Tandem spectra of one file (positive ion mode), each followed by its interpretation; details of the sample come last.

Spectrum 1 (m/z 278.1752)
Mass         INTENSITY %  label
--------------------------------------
81.0700      5            C6H9+
95.0855      8            C7H11+
107.0856     5            C8H11+
109.1012     30           C8H13+
119.0858     7            C9H11+
124.0393     54           C6H6NO2+
137.1320     7            C10H17+
138.0549     6            C7H8NO2+
149.0346     8
152.0703     11           C8H10NO2+
154.1225     9            C9H16NO+
155.1067     7            C9H15O2+
164.0703     4            C9H10NO2+
166.0861     7            C9H12NO2+
173.1173     14           C9H17O3+
194.1171     15           C11H16NO2+
204.1011     8            C12H14NO2+
215.1066     6            C14H15O2+
218.0832     4
218.1184     7            C13H16NO2+
228.1587     4            C12H22NO3+
229.1435     66
232.0432     11
232.0970     6
232.1327     14           C14H18NO2+
236.1316     4
237.1492     6            C14H21O3+
242.1229     4
243.1034     4
246.1705     14
260.0976     4
260.1307     18
260.1657     13
261.1117     9
261.1490     8            C16H21O3+
278.1758     100          C16H24NO3+ (precursor)
-> C16H24NO3+; most likely C16H23NO3 as [M+H]+. No structure assigned. tR 6.6 min.

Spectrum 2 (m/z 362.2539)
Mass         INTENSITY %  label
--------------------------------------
76.0395      25           C2H6NO2+
81.0701      19           C6H9+
93.0699      12           C7H9+
95.0855      21           C7H11+
97.0649      8            C6H9O+
107.0855     15           C8H11+
109.1012     19           C8H13+
119.0854     8            C9H11+
121.1012     13           C9H13+
125.0962     9            C8H13O+
133.1010     10           C10H13+
135.1168     14           C10H15+
137.1325     9            C10H17+
149.0962     8            C10H13O+
159.1170     7            C12H15+
163.1117     12           C11H15O+
215.1796     8            C16H23+
233.1900     13           C16H25O+
239.1440     9
243.1591     100          C13H23O4+
251.2007     33           C16H27O2+
280.1337     33
280.2269     8            C17H30NO2+
282.1495     14
298.1447     23
299.1636     9
308.2227     14           C18H30NO3+
316.1578     11
326.1397     17
326.2328     22           C18H32NO4+
327.1585     28
344.1514     16
344.1879     17
345.1329     10
345.1703     29
362.2491     25
-> C18H36NO6+; most likely C18H35NO6 as [M+H]+. No structure assigned. tR 5.7 min.
Candidates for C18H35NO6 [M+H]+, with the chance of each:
- O=C(O)CNC(=O)CCCCCCCC(O)C(O)CCCCCCO (in silico) 0.10
- not listed 0.90

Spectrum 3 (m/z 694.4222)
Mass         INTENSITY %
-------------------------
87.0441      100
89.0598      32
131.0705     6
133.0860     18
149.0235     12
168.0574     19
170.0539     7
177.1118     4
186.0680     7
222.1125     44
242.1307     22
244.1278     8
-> Fragments with one fitting formula: 133.0860 C6H13O3+, 131.0705 C6H11O3+, 89.0598 C4H9O2+, 87.0441 C4H7O2+. Often a marker: 133.0860 (polyethylene glycol unit), 89.0598 (polyethylene glycol unit); isomers are possible. tR 5.5 min.

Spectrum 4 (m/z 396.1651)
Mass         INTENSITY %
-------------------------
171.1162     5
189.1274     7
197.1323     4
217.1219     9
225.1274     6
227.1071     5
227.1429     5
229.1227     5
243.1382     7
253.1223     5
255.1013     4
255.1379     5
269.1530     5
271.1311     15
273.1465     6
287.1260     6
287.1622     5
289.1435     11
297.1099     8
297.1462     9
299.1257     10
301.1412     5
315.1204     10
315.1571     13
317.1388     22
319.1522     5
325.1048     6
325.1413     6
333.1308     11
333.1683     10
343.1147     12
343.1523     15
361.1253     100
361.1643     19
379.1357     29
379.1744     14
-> The ion is C19H26NO8+. This scan alone may not settle the call. tR 5.4 min.

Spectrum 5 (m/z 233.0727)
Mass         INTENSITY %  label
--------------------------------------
131.0854     3
145.1011     4
151.0324     15
159.0805     3
159.1168     3
173.0362     19
173.0960     4
173.1323     3
187.1116     4
187.1480     4
201.0462     4
215.0704     3
215.1066     3
215.1429     4
219.0570     67           C12H12O2P+
233.0727     100          C13H14O2P+ (precursor)
-> Tentatively [methoxy(phenyl)phosphoryl]benzene, COP(=O)(c1ccccc1)c1ccccc1 (C13H13O2P, [M+H]+). tR 7.2 min.
Candidates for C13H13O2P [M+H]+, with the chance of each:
- [methoxy(phenyl)phosphoryl]benzene, COP(=O)(c1ccccc1)c1ccccc1 0.63
- not listed 0.37

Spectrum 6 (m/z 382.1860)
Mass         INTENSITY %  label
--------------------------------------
119.0854     8            C9H11+
135.0803     8            C9H11O+
171.1165     8            C13H15+
173.0960     9            C12H13O+
187.1121     10           C13H15O+
199.1114     8            C14H15O+
210.0373     49
213.1272     11           C15H17O+
215.1066     8            C14H15O2+
217.1234     8
231.1379     10           C15H19O2+
241.1225     13           C16H17O2+
253.0797     12
255.1383     15           C17H19O2+
257.1537     10           C17H21O2+
259.1325     14           C16H19O3+
273.1487     22           C17H21O3+
283.1328     19           C18H19O3+
283.1692     10
287.1278     16           C17H19O4+
296.1216     44
301.1434     40           C18H21O4+
301.1798     12
305.1383     13           C17H21O5+
311.1277     9            C19H19O4+
319.1179     8            C17H19O6+
319.1541     37           C18H23O5+
329.1382     32           C19H21O5+
329.1748     17
338.1322     100
347.1120     13
347.1491     80           C19H23O6+
347.1860     19
364.1138     10
365.1212     13
365.1597     67           C19H25O7+
-> C19H28NO7+; most likely C19H24O7 as [M+NH4]+. No structure assigned. tR 5.5 min.

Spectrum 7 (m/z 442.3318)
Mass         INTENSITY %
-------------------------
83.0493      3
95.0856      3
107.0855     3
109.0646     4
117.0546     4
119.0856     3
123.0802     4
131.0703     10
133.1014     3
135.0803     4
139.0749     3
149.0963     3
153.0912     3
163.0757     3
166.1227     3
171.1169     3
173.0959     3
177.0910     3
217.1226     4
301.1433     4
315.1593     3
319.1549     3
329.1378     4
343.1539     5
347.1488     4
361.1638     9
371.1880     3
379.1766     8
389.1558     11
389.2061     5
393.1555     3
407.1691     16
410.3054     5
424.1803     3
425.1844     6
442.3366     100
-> Neutral losses: CH4O to 410.3054. Fragments with one fitting formula: 171.1169 C13H15+, 166.1227 C10H16NO+, 153.0912 C9H13O2+, 149.0963 C10H13O+, 135.0803 C9H11O+, 133.1014 C10H13+, 131.0703 C6H11O3+, 123.0802 C8H11O+, 119.0856 C9H11+, 117.0546 C5H9O3+, 109.0646 C7H9O+, 107.0855 C8H11+, 95.0856 C7H11+, 83.0493 C5H7O+. tR 6.2 min.

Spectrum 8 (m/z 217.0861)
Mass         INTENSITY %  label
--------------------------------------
81.0699      2            C6H9+
91.0541      3            C7H7+
93.0699      3            C7H9+
95.0855      2
105.0698     7            C8H9+
107.0855     3
117.0697     2            C9H9+
119.0854     5            C9H11+
121.1008     3
129.0697     3            C10H9+
131.0853     5            C10H11+
133.1012     5            C10H13+
135.0804     3            C9H11O+
143.0854     6            C11H11+
145.1010     4            C11H13+
147.0808     3            C10H11O+
147.1168     5
156.0932     2            C12H12+•
157.1011     11
159.0803     3            C11H11O+
159.1168     10
161.0960     7            C11H13O+
171.0803     2            C12H11O+
171.1168     11
173.1324     2
175.0754     2            C11H11O2+
175.1114     6
187.0753     8            C12H11O2+
188.0831     3            C12H12O2+•
189.0908     9            C12H13O2+
189.1272     9
189.1636     2
199.0750     6            C13H11O2+
199.1114     5
199.1479     6
217.0858     100          C13H13O3+ (precursor)
-> Ion formula probably C13H13O3+. tR 7.8 min.

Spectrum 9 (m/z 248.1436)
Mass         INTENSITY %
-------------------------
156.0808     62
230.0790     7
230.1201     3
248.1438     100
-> Fragments with one fitting formula: 156.0808 C11H10N+. Candidate ion formulas, none certain: C18H18N+ (score 0.88, explains 35%). If right, neutral C18H17N, [M+H]+. tR 8.0 min.

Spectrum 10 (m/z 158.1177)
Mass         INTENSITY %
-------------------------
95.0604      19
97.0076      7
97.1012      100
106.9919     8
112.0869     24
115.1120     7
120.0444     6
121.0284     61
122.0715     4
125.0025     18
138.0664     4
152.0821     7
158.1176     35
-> Ion formula probably C8H16NO2+. tR 5.4 min.

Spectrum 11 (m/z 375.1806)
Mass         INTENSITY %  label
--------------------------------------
93.0699      11           C7H9+
95.0492      10           C6H7O+
95.0855      16           C7H11+
105.0698     11           C8H9+
107.0855     15           C8H11+
109.0647     13           C7H9O+
109.1012     13           C8H13+
119.0854     13           C9H11+
121.1010     14           C9H13+
123.0803     11           C8H11O+
131.0855     11           C10H11+
133.1011     13           C10H13+
135.0803     12           C9H11O+
145.1010     12           C11H13+
149.0963     12           C10H13O+
157.1010     12           C12H13+
159.1165     12           C12H15+
161.0961     12           C11H13O+
173.0959     10           C12H13O+
183.1158     11
187.1115     11           C13H15O+
193.1013     13           C15H13+
257.0726     56
269.1537     16           C18H21O2+
283.1691     11           C19H23O2+
297.1484     12           C19H21O3+
311.1641     25           C20H23O3+
311.2007     13
315.1591     11           C19H23O4+
329.1750     23           C20H25O4+
339.1591     31           C21H23O4+
339.1954     11
357.1324     11
357.1696     45           C21H25O5+
357.2069     25
375.1781     100          C21H27O6+ (precursor)
-> The ion is C21H27O6+. tR 7.5 min.

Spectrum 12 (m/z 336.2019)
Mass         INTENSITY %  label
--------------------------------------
81.0700      5            C6H9+
83.0492      50           C5H7O+
93.0698      5            C7H9+
95.0855      5            C7H11+
101.0597     100          C5H9O2+
105.0696     5            C8H9+
107.0855     8            C8H11+
109.1012     5            C8H13+
119.0703     10           C5H11O3+
119.0851     6            C9H11+
121.1011     5            C9H13+
132.1018     5
135.0803     5            C9H11O+
159.1169     5            C12H15+
183.1017     10           C10H15O3+
201.1121     14           C10H17O4+
213.1279     4
219.1226     6            C10H19O5+
227.1430     6
231.1378     4
255.1383     10
259.1340     6
272.1718     5
273.1490     9
273.1853     6
283.1382     5
283.1674     6
290.1805     5
290.2124     7
300.1655     5
301.1437     20
301.1804     20
318.1761     14
318.2128     5
319.1546     27
319.1911     13
-> C15H30NO7+; most likely C15H26O7 as [M+NH4]+. No structure assigned. This scan alone may not settle the call. tR 7.4 min.

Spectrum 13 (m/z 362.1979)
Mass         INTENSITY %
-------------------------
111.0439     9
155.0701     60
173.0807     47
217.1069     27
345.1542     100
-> Fragments with one fitting formula: 173.0807 C8H13O4+, 155.0701 C8H11O3+, 111.0439 C6H7O2+. tR 7.6 min.

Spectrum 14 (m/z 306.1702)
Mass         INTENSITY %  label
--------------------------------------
93.0700      4            C7H9+
95.0854      4            C7H11+
97.1011      6            C7H13+
107.0604     19
107.0857     5            C8H11+
109.0647     6
109.1009     4            C8H13+
123.0804     4            C8H11O+
136.0391     6            C7H6NO2+
138.0549     5            C7H8NO2+
154.0498     18           C7H8NO3+
182.0812     90           C9H12NO3+
193.1225     4            C12H17O2+
211.1320     10           C12H19O3+
228.1011     4            C14H14NO2+
230.1172     5            C14H16NO2+
242.1182     6            C15H16NO2+
246.1125     7            C14H16NO3+
260.1318     7
260.1657     10
271.0965     5
288.0867     7
288.1252     19
288.1605     28
288.1963     13
289.1075     4
289.1440     7            C17H21O4+
306.1712     100          C17H24NO4+ (precursor)
-> C17H24NO4+; most likely C17H23NO4 as [M+H]+. No structure assigned. tR 5.9 min.

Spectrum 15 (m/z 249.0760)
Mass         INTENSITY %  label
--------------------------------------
124.0757     6
126.0912     5
151.0388     4            C8H7O3+
161.0596     11           C10H9O2+
189.0903     5
189.1270     4
203.0700     100          C12H11O3+
203.1066     5
231.0654     14           C13H11O4+
231.1000     8
231.1488     9
249.0755     14           C13H13O5+ (precursor)
-> C13H13O5+; most likely C13H12O5 as [M+H]+. No structure assigned. tR 5.6 min.

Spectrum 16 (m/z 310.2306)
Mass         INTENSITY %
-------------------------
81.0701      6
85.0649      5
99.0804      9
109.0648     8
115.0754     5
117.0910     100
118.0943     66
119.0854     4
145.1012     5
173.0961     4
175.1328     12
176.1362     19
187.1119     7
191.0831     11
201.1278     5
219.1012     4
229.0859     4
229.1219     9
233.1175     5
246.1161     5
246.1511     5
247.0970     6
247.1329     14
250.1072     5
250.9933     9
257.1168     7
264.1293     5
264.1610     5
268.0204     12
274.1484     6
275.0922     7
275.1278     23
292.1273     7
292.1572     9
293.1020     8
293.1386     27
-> Ion formula probably C15H33O6+. The selected precursor is its M+1 isotope peak. tR 5.5 min.

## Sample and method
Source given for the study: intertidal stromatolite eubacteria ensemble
MS platform: Q Exactive
Method: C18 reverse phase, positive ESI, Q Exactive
Setting: stromatolite barrage pool
Material: pool water (dissolved organic matter)
Site: S2
Title: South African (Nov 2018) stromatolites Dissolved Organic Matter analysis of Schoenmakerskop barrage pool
